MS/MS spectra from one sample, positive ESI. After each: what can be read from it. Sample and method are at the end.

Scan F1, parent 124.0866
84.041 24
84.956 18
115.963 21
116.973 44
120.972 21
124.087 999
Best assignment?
Tentative composition C6H10N3+. Retention time: 643 s.

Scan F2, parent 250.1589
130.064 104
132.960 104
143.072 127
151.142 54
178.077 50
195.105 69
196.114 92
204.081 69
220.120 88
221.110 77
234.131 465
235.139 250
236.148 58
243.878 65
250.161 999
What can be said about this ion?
Composition C18H20N+; not identified further. This scan alone may not settle the call. Retention time: 652 s.

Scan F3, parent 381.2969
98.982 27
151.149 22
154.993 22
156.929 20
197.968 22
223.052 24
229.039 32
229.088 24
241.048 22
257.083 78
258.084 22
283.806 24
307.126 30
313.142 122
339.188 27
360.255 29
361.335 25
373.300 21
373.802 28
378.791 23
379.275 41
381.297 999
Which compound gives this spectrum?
Composition C21H42NaO4+; not identified further. This ion alone may not settle the call. Retention time: 622 s.

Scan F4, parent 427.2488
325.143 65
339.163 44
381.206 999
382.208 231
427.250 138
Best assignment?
Likely formula C26H34O5 ([M+H]+, ion C26H35O5+). This ion alone may not settle the call. (p = 0.76). Retention time: 617 s.
Annotated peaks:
325.143 C20H21O4+
381.206 C24H29O4+ (C2H6O lost)
427.250 C26H35O5+ precursor

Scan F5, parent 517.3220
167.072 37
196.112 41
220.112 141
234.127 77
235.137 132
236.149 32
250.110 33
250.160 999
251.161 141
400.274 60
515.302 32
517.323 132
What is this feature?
Likely formula C36H40N2O ([M+H]+, ion C36H41N2O+). (p = 0.74). Retention time: 608 s.
Annotated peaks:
196.112 C14H14N+
220.112 C16H14N+
234.127 C17H16N+
250.160 C18H20N+
517.323 C36H41N2O+ precursor

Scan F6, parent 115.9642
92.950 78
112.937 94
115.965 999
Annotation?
Likely inorganic or metal-containing ion. This scan alone may not settle the call. (p = 0.77). Retention time: 612 s.

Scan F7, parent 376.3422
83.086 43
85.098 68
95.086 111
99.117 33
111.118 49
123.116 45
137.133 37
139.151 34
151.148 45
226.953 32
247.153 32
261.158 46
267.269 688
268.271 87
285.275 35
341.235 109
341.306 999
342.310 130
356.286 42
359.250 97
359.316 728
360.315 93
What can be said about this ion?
Probably MG 18:0, C21H42O4, as [M+NH4]+. (p = 0.72). Retention time: 625 s.
Annotated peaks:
83.086 C6H11+
95.086 C7H11+
111.118 C8H15+
123.116 C9H15+
151.148 C11H19+
267.269 C18H35O+
341.306 C21H41O3+ (H2O + NH3 lost)
359.316 C21H43O4+ (NH3 lost)

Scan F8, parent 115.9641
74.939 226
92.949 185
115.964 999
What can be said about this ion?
Likely inorganic or metal-containing ion. This scan alone may not settle the call. (p = 0.78). Retention time: 634 s.

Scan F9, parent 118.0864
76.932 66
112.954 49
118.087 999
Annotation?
Tentative composition C5H12NO2+. Retention time: 621 s.

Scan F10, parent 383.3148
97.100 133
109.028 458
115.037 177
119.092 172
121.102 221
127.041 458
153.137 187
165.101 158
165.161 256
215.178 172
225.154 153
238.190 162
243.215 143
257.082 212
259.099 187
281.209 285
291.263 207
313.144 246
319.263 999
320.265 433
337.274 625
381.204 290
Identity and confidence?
Losses from the precursor: C2H6O to 337.274. By mass alone: 121.102 C9H13+. Retention time: 647 s.

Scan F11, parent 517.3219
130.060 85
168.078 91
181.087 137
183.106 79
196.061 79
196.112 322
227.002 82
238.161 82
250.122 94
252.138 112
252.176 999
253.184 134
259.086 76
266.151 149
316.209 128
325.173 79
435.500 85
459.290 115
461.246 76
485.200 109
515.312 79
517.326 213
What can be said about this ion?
Likely formula C36H40N2O ([M+H]+, ion C36H41N2O+). This scan alone may not settle the call. (p = 0.72). Retention time: 641 s.
Annotated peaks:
196.112 C14H14N+
238.161 C17H20N+
250.122 C17H16NO+
252.138 C17H18NO+
252.176 C18H22N+
259.086 C17H11N2O+
316.209 C23H26N+
517.326 C36H41N2O+ precursor

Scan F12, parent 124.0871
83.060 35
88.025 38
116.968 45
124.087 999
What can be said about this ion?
Tentative composition C6H10N3+. Retention time: 609 s.

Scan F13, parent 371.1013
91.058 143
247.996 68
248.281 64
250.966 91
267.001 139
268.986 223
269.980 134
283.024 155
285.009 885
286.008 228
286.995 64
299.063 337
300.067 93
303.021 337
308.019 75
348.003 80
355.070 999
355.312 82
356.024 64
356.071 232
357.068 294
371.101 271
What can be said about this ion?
Likely siloxane background ion. (p = 0.95). Retention time: 614 s.

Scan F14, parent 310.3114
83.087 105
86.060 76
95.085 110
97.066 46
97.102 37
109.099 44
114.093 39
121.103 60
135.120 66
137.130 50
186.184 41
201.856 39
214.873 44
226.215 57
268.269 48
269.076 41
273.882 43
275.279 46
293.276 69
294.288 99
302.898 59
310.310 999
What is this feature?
Composition C20H40NO+; not identified further. This scan alone may not settle the call. Retention time: 626 s.

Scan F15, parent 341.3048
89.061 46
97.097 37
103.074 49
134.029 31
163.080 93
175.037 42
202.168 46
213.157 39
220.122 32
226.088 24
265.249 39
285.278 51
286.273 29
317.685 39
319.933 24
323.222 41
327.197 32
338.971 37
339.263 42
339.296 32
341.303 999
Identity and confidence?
Tentative composition C21H41O3+. This scan alone may not settle the call. Retention time: 626 s.

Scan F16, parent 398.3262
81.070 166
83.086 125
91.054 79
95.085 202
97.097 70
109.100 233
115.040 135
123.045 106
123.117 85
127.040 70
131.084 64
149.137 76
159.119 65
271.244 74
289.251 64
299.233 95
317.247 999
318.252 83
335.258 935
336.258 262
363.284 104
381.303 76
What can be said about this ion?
Tentative composition C23H44NO4+. (p = 0.89). Retention time: 608 s.
Annotated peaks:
81.070 C6H9+
83.086 C6H11+
91.054 C7H7+
95.085 C7H11+
109.100 C8H13+
115.040 C5H7O3+
123.045 C7H7O2+
123.117 C9H15+
127.040 C6H7O3+
131.084 C10H11+
271.244 C20H31+
289.251 C20H33O+
317.247 C21H33O2+ (C2H11NO2 lost)
335.258 C21H35O3+ (C2H9NO lost)
381.303 C23H41O4+ (NH3 lost)

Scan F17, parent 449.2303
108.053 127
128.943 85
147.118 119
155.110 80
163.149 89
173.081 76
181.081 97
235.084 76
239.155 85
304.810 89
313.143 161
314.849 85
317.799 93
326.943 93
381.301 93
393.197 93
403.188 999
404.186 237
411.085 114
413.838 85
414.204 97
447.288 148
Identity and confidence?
Likely formula C26H34O5 ([M+Na]+, ion C26H34NaO5+). This scan alone may not settle the call. (p = 0.77). Retention time: 618 s.
Annotated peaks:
147.118 C11H15+
163.149 C12H19+
173.081 C8H13O4+
403.188 C24H28NaO4+ (C2H6O lost)

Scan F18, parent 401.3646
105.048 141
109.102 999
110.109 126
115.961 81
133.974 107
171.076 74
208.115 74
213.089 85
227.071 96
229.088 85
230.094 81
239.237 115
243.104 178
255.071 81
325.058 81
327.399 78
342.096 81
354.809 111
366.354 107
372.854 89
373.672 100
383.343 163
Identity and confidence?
Tentative composition C24H49O4+. This scan alone may not settle the call. (p = 0.81). Retention time: 629 s.
Annotated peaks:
109.102 C8H13+
239.237 C16H31O+

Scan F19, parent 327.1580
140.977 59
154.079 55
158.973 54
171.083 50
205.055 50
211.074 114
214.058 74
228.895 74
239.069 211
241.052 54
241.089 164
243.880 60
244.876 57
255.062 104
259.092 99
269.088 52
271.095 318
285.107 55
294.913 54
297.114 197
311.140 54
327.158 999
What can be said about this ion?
Likely formula C20H22O4 ([M+H]+, ion C20H23O4+). Retention time: 619 s.

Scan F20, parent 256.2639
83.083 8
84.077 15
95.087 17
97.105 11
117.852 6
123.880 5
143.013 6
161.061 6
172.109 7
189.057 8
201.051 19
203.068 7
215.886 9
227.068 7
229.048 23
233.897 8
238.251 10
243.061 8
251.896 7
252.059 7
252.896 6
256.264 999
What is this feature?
Tentative composition C16H34NO+. This scan alone may not settle the call. Retention time: 631 s.

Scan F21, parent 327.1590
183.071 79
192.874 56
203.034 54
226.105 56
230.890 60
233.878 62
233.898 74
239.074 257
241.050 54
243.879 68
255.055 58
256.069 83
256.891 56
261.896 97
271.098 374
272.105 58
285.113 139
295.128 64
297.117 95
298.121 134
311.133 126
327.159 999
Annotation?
Tentative composition C20H23O4+. Retention time: 650 s.

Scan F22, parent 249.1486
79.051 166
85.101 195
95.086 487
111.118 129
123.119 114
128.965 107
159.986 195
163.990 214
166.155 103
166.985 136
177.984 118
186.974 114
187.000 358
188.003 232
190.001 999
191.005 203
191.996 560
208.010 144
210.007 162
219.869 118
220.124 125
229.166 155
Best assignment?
Tentative composition C15H21O3+. Much of the strong signal is not assigned to this ion. Retention time: 624 s.

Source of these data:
Organism or sample type: Citrus sinensis
Acquired on: maXis 4G
Preparation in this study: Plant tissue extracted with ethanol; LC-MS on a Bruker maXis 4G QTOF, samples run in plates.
Sample: material: Roots; health: Survivor; hlb disease rating: 1; strain: Hamlin; genotype: rootstock: Swingle
Dataset: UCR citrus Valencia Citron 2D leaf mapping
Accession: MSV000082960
